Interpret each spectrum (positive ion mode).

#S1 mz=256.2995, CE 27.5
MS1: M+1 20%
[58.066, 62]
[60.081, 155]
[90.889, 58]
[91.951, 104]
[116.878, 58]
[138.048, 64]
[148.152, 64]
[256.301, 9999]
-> The ion is C17H38N+. Retention time: 1921 s.

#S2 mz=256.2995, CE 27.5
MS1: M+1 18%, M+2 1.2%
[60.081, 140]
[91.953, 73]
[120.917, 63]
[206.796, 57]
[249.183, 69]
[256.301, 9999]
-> The ion is C17H38N+. Retention time: 1945 s.

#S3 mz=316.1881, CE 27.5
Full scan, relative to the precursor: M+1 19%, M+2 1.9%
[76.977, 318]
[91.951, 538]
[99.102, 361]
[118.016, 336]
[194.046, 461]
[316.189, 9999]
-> Tentative composition C17H27NNaO3+. A better scan would help confirm this. Retention time: 1963 s.

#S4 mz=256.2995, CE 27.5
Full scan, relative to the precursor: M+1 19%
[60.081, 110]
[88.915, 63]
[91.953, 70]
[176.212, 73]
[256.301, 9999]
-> The ion is C17H38N+. Retention time: 1978 s.

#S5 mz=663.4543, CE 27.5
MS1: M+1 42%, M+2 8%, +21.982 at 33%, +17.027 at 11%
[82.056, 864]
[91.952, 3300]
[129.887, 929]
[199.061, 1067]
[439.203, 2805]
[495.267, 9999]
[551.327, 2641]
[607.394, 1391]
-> Likely Tris(2,4-di-tert-butylphenyl)phosphate, CC(C)(C)c1ccc(OP(=O)(Oc2ccc(C(C)(C)C)cc2C(C)(C)C)Oc2ccc(C(C)(C)C)cc2C(C)(C)C)c(C(C)(C)C)c1 or a close isomer (C42H63O4P, [M+H]+). Retention time: 2012 s.
Peaks:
439.203 C26H32O4P+
495.267 C30H40O4P+
551.327 C34H48O4P+
607.394 C38H56O4P+ (loss of C4H8)
Possible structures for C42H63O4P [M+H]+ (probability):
0.38 Tris(2,4-di-tert-butylphenyl)phosphate, CC(C)(C)c1ccc(OP(=O)(Oc2ccc(C(C)(C)C)cc2C(C)(C)C)Oc2ccc(C(C)(C)C)cc2C(C)(C)C)c(C(C)(C)C)c1
0.04 tris(3,5-ditert-butylphenyl) phosphate, CC(C)(C)c1cc(OP(=O)(Oc2cc(C(C)(C)C)cc(C(C)(C)C)c2)Oc2cc(C(C)(C)C)cc(C(C)(C)C)c2)cc(C(C)(C)C)c1
0.58 not listed

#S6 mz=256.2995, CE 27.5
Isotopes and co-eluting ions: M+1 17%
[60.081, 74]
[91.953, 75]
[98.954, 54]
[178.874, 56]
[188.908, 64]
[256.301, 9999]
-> The ion is C17H38N+. Retention time: 2029 s.

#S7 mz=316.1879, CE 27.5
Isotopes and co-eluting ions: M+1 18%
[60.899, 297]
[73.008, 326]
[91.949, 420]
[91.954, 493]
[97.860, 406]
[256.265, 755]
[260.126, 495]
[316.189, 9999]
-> Tentative composition C17H27NNaO3+. A better scan would help confirm this. Retention time: 2076 s.

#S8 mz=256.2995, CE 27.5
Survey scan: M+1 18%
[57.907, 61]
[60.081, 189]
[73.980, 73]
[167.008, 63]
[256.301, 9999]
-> The ion is C17H38N+. Retention time: 2079 s.

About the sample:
Mass spectrometer: Thermo Q Exactive Orbitrap
Run type: pooled QC
Sample metadata: chromatography: Reversed phase; Thermo Acclaim C30 (150 x 2.1mm,3um); material: Blood (plasma)
Project: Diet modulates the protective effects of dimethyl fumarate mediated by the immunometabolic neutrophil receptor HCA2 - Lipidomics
